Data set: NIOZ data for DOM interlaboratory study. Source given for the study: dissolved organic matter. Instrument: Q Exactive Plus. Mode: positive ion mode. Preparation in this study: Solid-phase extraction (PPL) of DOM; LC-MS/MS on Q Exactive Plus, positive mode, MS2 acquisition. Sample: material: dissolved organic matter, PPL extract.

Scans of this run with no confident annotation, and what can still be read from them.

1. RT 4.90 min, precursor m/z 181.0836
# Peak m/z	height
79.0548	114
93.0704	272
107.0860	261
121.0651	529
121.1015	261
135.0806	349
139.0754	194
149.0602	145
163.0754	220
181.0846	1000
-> Best ion formula, uncertain: C8H14NaO3+.

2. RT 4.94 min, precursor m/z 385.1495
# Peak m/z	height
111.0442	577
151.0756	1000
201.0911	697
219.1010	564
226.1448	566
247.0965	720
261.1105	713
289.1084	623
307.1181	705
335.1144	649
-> Main product ions: 247.0965 C14H15O4+, 151.0756 C9H11O2+. Best ion formula, uncertain: C18H25O9+.

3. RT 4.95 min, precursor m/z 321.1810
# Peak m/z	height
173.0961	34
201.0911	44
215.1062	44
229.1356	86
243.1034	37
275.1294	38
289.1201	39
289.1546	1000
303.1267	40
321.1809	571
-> Mass differences fit CH4O to 289.1546. Best ion formula, uncertain: C17H25N2O4+. This ion alone may not settle the call.

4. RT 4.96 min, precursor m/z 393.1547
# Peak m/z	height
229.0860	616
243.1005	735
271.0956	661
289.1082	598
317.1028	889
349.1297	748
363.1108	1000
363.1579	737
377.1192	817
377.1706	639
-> Best ion formula, uncertain: C20H25O8+.

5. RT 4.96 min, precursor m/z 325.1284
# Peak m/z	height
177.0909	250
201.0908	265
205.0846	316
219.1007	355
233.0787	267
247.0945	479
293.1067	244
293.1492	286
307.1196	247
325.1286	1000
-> Mass differences fit H2O to 307.1196. Ion C16H21O7+, likely [M+H]+ of C16H20O7; structure open. A better scan would help confirm this.

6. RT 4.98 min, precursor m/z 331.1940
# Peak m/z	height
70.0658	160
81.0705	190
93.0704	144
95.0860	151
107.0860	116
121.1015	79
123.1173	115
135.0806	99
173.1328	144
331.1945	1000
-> Small ions: 95.0860 C7H11+, 93.0704 C7H9+, 81.0705 C6H9+.

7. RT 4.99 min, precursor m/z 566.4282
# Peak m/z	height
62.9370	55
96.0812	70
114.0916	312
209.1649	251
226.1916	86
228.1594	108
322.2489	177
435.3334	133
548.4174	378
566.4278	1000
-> [M+H]+ of C30H55N5O5; best candidate, uncertain: O=C1CCCCCNC(=O)CCCCCNC(=O)CCCCCNC(=O)CCCCCNC(=O)CCCCCN1.
Ranked candidates for C30H55N5O5 [M+H]+: O=C1CCCCCNC(=O)CCCCCNC(=O)CCCCCNC(=O)CCCCCNC(=O)CCCCCN1, p=58% | other, p=42%

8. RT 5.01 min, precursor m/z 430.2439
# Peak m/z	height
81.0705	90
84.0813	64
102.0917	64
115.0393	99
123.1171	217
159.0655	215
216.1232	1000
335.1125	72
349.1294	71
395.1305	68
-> Tentatively COC(=O)CCC(=O)OCCN1C(C)(C)CC(OC(=O)CCC(=O)OC)CC1(C)C or a related isomer (C21H35NO8, [M+H]+). Likely class: Carboxylic acids and derivatives.
Ranked candidates for C21H35NO8 [M+H]+: COC(=O)CCC(=O)OCCN1C(C)(C)CC(OC(=O)CCC(=O)OC)CC1(C)C, p=27% | CC1(C)CC(OC(=O)CCCC(=O)O)CC(C)(C)N1CCOC(=O)CCCC(=O)O (in silico), p=3% | other, p=70%

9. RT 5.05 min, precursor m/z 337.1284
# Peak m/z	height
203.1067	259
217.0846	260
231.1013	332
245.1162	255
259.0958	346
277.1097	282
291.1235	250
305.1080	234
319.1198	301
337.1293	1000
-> Mass differences fit H2O to 319.1198, CH2O2 to 291.1235. Fragments: 291.1235 C16H19O5+, 203.1067 C13H15O2+. Ion C17H21O7+, likely [M+H]+ of C17H20O7; structure open.

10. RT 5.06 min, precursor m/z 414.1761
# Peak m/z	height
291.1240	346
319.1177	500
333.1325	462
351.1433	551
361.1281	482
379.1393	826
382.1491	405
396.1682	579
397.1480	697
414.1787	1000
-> Mass differences fit H2O + NH3 to 379.1393. Fragments: 379.1393 C19H23O8+, 319.1177 C17H19O6+, 291.1240 C16H19O5+. Best ion formula, uncertain: C19H28NO9+.

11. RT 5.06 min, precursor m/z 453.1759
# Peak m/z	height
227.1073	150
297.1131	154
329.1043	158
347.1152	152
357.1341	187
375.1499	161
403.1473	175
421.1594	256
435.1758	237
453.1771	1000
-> Best ion formula, uncertain: C22H29O10+. A better scan would help confirm this.

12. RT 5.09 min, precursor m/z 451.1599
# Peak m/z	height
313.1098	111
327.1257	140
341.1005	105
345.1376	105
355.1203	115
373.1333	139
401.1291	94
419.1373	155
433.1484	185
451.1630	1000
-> Best ion formula, uncertain: C22H27O10+. A better scan would help confirm this.

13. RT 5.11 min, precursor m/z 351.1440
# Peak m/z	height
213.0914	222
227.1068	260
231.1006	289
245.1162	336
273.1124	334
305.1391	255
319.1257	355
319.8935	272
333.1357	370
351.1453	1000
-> Mass differences fit CH2O2 to 305.1391. Ion C18H23O7+, likely [M+H]+ of C18H22O7; structure open.

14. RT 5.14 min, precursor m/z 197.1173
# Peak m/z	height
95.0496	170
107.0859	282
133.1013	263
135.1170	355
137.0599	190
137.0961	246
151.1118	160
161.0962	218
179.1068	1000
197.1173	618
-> Mass differences fit H2O to 179.1068, 2 H2O to 161.0962, C2H4O2 to 137.0961, CH2O2 + H2O to 133.1013. [M+H]+ of C11H16O3, probably Loliolide, CC1(C)CC(O)CC2(C)OC(=O)C=C12. Likely class: Benzofurans.
Ranked candidates for C11H16O3 [M+H]+: Loliolide, CC1(C)CC(O)CC2(C)OC(=O)C=C12, p=70% | other, p=30%

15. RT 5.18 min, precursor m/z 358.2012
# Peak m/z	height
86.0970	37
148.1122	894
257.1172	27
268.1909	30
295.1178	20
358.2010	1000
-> The ion is C21H28NO4+. A better scan would help confirm this.
